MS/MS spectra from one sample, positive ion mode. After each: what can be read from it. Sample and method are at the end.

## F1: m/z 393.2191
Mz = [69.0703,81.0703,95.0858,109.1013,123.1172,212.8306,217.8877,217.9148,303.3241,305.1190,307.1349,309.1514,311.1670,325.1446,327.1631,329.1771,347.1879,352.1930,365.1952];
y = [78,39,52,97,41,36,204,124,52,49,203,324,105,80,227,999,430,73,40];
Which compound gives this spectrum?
Fragments with one fitting formula: 109.1013 C8H13+, 95.0858 C7H11+, 69.0703 C5H9+. Retention 6.3 min.

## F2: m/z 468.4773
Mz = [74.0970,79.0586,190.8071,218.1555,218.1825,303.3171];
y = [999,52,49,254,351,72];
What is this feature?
Tentative composition C30H62NO2+. Retention 6.5 min.

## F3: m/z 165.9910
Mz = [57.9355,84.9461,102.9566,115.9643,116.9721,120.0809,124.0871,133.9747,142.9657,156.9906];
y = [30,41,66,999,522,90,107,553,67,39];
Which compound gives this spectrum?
Likely inorganic or metal-containing ion. Retention 8.3 min.

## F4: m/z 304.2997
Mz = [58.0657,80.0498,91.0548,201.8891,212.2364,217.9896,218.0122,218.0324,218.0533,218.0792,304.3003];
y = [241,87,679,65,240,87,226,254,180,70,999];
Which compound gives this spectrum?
Tentative composition C21H38N+. The call may need more than this one scan. Retention 7.1 min.

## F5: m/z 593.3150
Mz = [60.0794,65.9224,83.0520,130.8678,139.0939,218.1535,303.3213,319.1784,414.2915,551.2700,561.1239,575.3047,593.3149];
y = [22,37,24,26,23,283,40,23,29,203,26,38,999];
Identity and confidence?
Precursor loses H2O to 575.3047, C3H6 to 551.2700. Retention 6.6 min.

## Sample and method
The study covers: Botrytis cinerea, Bacillus subtilis
Mass spectrometer: Q Exactive HF
Sample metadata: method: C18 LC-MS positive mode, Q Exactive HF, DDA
Project: Botrytis-Bacillus - Interaction
Keywords: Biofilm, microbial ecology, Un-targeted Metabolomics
